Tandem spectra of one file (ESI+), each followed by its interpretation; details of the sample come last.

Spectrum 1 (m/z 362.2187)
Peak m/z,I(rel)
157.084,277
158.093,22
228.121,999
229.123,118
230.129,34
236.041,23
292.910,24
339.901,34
Formula candidates: C17H32NO7+ 0.31. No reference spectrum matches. RT 0.8 min.

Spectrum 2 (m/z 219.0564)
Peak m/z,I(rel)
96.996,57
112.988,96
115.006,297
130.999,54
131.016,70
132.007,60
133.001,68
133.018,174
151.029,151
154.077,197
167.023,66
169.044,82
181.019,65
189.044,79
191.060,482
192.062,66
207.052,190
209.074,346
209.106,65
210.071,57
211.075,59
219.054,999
Neutral losses: CO to 191.060, CH2O to 189.044. Ion formula probably C14H7N2O+. Another ion of the same compound would help confirm this. RT 0.8 min.

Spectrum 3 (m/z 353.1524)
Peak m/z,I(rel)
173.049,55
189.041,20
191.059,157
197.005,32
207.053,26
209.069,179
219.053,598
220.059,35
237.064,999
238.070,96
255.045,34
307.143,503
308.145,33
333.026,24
Assigned ions: 307.143 C19H19N2O2+, 237.064 C14H9N2O2+, 209.069 C13H9N2O+, 191.059 C13H7N2+. Ion formula probably C20H21N2O4+. RT 0.8 min.

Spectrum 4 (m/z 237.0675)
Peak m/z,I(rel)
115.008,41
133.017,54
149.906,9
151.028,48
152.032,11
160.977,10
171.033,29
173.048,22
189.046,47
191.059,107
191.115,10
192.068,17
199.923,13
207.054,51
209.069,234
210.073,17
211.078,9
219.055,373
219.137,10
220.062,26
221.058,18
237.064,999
C14H9N2O2+; most likely C14H8N2O2 as [M+H]+. No structure assigned. A better scan would help confirm this. RT 0.8 min.
Structure candidates for C14H8N2O2 [M+H]+, most likely first: O=c1[nH]c2cc3c4c(cccc4c2[nH]c1=O)C=C3 22%; O=c1ccc2nc(O)cc3c4ccccc4n1c23 9%; O=c1cccc(C#CC#Cc2cccc(=O)[nH]2)[nH]1 7%; something else 62%

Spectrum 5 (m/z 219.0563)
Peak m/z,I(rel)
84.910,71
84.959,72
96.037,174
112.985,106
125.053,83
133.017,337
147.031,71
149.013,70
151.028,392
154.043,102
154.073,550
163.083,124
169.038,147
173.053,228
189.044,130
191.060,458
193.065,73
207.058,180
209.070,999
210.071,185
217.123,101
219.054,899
Neutral losses: CO to 191.060. Ion formula probably C14H7N2O+. Another ion of the same compound would help confirm this. Some main peaks are unassigned, so the spectrum may be mixed. RT 0.9 min.

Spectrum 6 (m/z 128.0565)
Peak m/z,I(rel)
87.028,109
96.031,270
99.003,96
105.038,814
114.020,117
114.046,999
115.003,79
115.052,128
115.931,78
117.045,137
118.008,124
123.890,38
Neutral losses: CH4O to 96.031. Formula: undetermined. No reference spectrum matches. RT 0.9 min.

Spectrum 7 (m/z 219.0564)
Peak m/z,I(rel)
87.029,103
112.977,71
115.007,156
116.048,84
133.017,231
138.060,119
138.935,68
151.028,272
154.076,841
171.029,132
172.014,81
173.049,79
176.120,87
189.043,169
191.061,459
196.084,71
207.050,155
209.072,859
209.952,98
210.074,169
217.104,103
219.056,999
Neutral losses: CO to 191.061. Ion formula probably C14H7N2O+. Another ion of the same compound would help confirm this. Some main peaks are unassigned, so the spectrum may be mixed. RT 0.9 min.

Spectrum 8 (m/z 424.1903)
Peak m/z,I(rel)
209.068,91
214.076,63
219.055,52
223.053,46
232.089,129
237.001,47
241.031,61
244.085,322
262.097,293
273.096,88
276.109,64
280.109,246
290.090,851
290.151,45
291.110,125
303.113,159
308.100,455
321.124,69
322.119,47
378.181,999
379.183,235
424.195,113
Formula: undetermined. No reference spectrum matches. RT 0.9 min.

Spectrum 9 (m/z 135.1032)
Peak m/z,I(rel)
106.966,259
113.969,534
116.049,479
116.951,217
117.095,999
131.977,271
Ion formula probably C6H15O3+. A better scan would help confirm this. RT 0.9 min.

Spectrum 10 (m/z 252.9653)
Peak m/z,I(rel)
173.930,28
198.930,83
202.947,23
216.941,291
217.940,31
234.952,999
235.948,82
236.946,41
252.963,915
Reads as inorganic or metal-containing ion. RT 1.0 min.

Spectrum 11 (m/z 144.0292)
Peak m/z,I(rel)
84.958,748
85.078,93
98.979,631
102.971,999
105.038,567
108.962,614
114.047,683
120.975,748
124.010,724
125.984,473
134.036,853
Reads as inorganic or metal-containing ion. A better scan would help confirm this. RT 1.0 min.

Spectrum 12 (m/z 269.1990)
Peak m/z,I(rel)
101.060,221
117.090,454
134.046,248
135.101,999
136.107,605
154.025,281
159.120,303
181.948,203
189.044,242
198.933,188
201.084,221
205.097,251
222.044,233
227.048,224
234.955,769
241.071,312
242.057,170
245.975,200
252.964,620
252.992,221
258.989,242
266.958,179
Ion formula probably C12H29O6+. A better scan would help confirm this. Some main peaks are unassigned, so the spectrum may be mixed. RT 1.0 min.

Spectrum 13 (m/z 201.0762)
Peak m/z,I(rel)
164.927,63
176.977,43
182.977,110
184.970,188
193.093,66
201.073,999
Reads as inorganic or metal-containing ion. A better scan would help confirm this. RT 1.0 min.

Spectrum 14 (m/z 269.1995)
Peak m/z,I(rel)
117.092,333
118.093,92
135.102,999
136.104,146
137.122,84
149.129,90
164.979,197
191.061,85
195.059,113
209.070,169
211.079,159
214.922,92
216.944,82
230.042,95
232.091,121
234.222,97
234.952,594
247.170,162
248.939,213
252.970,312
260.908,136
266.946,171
Ion formula probably C12H29O6+. A better scan would help confirm this. Some main peaks are unassigned, so the spectrum may be mixed. RT 1.0 min.

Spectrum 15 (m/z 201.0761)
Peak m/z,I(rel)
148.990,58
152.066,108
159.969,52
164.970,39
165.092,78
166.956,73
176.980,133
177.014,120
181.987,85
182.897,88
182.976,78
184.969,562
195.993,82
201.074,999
Reads as inorganic or metal-containing ion. A better scan would help confirm this. RT 1.1 min.

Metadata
Organism or sample type: Homo sapiens
Acquired on: maXis
This injection: material: facial skin swab; clinical group: healthy; extract: ethanol-water 1:1; method: C18 reverse phase, ESI positive, maXis
Project: Shiseido skin samples
Tags: skin, beauty products
